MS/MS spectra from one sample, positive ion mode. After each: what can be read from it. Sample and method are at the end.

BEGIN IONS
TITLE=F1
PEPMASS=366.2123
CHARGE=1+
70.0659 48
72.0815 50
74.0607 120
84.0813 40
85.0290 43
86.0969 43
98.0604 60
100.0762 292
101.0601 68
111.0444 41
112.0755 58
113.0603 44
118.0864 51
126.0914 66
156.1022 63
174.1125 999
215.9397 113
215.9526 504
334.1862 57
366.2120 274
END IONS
Ion formula probably C16H32NO8+. Estimated probability 0.68. Elutes at 1.6 min.
Structure candidates for C16H31NO8 [M+H]+, most likely first: COC1C(C)OC(OC2C(C)OC(O)C(O)C2N(C)C)C(OC)C1O 0.29; CCOC1OC(CO)C(OC2OC(CO)C(C)C(O)C2N)C(O)C1C 0.07; other 0.64
Peak formulas, by exact mass: 366.2120 C16H32NO8+ (precursor); 334.1862 C15H28NO7+ loss of CH4O; 174.1125 C8H16NO3+; 156.1022 C8H14NO2+; 126.0914 C7H12NO+; 118.0864 C5H12NO2+; 113.0603 C6H9O2+; 112.0755 C6H10NO+; 111.0444 C6H7O2+; 101.0601 C5H9O2+; 100.0762 C5H10NO+; 98.0604 C5H8NO+; 86.0969 C5H12N+; 85.0290 C4H5O2+; 84.0813 C5H10N+; 74.0607 C3H8NO+; 72.0815 C4H10N+; 70.0659 C4H8N+

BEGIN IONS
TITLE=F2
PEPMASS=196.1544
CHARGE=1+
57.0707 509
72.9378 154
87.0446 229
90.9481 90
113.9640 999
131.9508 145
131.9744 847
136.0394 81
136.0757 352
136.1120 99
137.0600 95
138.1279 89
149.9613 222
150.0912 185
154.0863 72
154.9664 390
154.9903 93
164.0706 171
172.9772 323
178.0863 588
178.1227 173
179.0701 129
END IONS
Ion formula probably C8H22NO4+. This spectrum alone may not be enough to confirm it. Elutes at 1.7 min.

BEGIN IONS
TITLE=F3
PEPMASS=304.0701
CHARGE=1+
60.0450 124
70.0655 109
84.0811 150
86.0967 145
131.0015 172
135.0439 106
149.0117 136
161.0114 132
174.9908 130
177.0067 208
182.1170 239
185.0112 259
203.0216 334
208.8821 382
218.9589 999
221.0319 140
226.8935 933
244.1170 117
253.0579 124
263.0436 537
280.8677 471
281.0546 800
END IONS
Small ions: 86.0967 C5H12N+, 84.0811 C5H10N+, 70.0655 C4H8N+, 60.0450 C2H6NO+. No confident formula. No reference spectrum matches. Elutes at 1.7 min.

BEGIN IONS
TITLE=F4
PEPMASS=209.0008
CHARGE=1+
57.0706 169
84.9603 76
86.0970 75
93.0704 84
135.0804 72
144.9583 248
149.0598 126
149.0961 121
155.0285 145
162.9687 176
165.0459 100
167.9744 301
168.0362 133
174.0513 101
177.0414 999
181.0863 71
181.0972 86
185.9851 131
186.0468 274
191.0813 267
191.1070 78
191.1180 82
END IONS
No confident formula. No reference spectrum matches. Elutes at 1.7 min.

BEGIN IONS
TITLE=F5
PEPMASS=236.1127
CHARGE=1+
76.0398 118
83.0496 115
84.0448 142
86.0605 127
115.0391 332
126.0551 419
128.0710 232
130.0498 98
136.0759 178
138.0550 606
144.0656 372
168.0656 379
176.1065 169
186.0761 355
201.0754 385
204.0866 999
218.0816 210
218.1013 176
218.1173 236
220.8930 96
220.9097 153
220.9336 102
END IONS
Ion C9H18NO6+, likely [M+H]+ of C9H17NO6; structure open. Estimated probability 0.87. Elutes at 1.7 min.
Peak formulas, by exact mass: 204.0866 C8H14NO5+ loss of CH4O; 201.0754 C9H13O5+ loss of H2O + NH3; 186.0761 C8H12NO4+ loss of CH6O2; 168.0656 C8H10NO3+ loss of CH8O3; 144.0656 C6H10NO3+ loss of C3H8O3; 138.0550 C7H8NO2+ loss of C2H10O4; 136.0759 C8H10NO+; 130.0498 C5H8NO3+; 128.0710 C6H10NO2+; 126.0551 C6H8NO2+; 115.0391 C5H7O3+; 86.0605 C4H8NO+; 84.0448 C4H6NO+; 83.0496 C5H7O+; 76.0398 C2H6NO2+

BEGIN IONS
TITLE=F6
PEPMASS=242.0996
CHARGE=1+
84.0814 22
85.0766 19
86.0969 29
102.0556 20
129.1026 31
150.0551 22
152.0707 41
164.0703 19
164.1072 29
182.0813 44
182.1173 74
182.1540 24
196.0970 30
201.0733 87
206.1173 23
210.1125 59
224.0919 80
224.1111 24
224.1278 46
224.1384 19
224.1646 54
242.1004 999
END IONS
Ion formula probably C9H17NNaO5+. A better scan would help confirm this. Elutes at 1.7 min.

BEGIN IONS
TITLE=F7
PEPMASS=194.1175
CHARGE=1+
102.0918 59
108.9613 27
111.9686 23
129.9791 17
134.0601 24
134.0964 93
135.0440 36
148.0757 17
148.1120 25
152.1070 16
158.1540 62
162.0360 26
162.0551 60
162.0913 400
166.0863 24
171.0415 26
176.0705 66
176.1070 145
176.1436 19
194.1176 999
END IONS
Ion C11H16NO2+, likely [M+H]+ of C11H15NO2; structure open. Estimated probability 0.75. Elutes at 1.8 min.
Peak formulas, by exact mass: 194.1176 C11H16NO2+ (precursor); 176.1070 C11H14NO+ loss of H2O; 166.0863 C9H12NO2+ loss of C2H4; 162.0913 C10H12NO+ loss of CH4O; 152.1070 C9H14NO+ loss of C2H2O; 148.1120 C10H14N+ loss of CH2O2; 148.0757 C9H10NO+ loss of C2H6O; 135.0440 C8H7O2+ loss of C3H9N; 134.0964 C9H12N+ loss of C2H4O2; 134.0601 C8H8NO+ loss of C3H8O; 102.0918 C5H12NO+ loss of C6H4O

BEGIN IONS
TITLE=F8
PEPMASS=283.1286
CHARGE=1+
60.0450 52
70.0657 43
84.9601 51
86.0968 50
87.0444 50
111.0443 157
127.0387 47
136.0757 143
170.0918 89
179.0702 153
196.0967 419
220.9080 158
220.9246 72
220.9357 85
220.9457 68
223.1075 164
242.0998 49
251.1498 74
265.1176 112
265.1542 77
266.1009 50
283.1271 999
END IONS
Losses from the precursor: C2H4O2 to 223.1075. Small ions: 136.0757 C8H10NO+, 111.0443 C6H7O2+, 87.0444 C4H7O2+, 86.0968 C5H12N+, 70.0657 C4H8N+, 60.0450 C2H6NO+. Possible markers: 136.0757 (tyrosine immonium). No confident formula. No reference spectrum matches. Elutes at 1.8 min.

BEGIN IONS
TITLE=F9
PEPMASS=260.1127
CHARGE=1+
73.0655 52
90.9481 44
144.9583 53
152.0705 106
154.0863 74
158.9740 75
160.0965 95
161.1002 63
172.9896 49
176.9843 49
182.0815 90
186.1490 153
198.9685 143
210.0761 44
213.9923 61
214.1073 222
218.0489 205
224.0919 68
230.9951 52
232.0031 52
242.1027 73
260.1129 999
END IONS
Ion C11H18NO6+, likely [M+H]+ of C11H17NO6; structure open. Elutes at 1.8 min.

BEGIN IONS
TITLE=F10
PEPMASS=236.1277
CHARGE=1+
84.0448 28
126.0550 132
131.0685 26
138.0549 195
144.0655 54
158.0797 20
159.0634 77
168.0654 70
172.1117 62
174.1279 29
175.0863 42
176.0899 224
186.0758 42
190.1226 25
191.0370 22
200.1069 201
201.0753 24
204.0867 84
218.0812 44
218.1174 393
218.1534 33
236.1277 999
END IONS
Ion C13H18NO3+, likely [M+H]+ of C13H17NO3; structure open. Estimated probability 0.79. Elutes at 1.8 min.
Peak formulas, by exact mass: 236.1277 C13H18NO3+ (precursor); 218.1174 C13H16NO2+ loss of H2O; 200.1069 C13H14NO+ loss of 2 H2O; 190.1226 C12H16NO+ loss of CH2O2; 174.1279 C12H16N+ loss of CH2O3; 172.1117 C12H14N+ loss of CH2O2 + H2O; 168.0654 C8H10NO3+ loss of C5H8; 144.0655 C6H10NO3+ loss of C7H8; 138.0549 C7H8NO2+ loss of C6H10O; 126.0550 C6H8NO2+; 84.0448 C4H6NO+

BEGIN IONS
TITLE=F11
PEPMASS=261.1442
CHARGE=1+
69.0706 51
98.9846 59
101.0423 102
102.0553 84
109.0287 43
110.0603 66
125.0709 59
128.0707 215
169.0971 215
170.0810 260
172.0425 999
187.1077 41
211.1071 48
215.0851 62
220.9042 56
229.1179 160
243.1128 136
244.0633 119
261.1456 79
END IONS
Ion formula probably C11H21N2O5+. Elutes at 1.8 min.

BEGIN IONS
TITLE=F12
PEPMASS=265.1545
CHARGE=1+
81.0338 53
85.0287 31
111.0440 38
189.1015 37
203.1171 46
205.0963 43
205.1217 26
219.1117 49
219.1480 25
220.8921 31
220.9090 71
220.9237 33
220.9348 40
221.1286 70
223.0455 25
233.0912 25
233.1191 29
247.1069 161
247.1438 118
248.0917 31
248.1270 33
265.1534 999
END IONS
Losses from the precursor: H2O to 247.1438. Small ions: 111.0440 C6H7O2+, 85.0287 C4H5O2+, 81.0338 C5H5O+. No confident formula. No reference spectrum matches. Elutes at 1.8 min.

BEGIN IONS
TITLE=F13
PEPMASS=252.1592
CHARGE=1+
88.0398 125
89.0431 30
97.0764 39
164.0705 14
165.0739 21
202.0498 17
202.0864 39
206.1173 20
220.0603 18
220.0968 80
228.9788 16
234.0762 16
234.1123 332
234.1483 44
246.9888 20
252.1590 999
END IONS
Ion formula probably C14H22NO3+. Elutes at 1.8 min.

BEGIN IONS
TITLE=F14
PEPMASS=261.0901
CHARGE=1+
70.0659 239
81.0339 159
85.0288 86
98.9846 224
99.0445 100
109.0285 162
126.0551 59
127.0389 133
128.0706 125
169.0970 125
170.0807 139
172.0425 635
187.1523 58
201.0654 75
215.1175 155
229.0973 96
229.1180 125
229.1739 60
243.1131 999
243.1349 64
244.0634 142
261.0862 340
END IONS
Losses from the precursor: NH3 to 244.0634. Small ions: 128.0706 C6H10NO2+, 127.0389 C6H7O3+, 126.0551 C6H8NO2+, 109.0285 C6H5O2+, 99.0445 C5H7O2+, 85.0288 C4H5O2+, 81.0339 C5H5O+. No confident formula. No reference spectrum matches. Elutes at 1.8 min.

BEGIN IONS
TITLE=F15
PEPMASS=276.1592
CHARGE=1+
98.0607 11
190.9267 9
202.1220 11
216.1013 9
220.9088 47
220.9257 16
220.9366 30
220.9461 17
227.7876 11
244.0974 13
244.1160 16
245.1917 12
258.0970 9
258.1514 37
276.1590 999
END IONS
The ion is C16H22NO3+. This ion alone may not settle the call. Elutes at 1.9 min.

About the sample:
Study organism: Synechococcus and Environmental
Mass spectrometer: Q-Exactive HF
Preparation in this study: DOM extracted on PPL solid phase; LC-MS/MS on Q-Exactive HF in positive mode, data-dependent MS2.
Sample metadata: method: Q-Exactive HF, positive mode, MS2
Study: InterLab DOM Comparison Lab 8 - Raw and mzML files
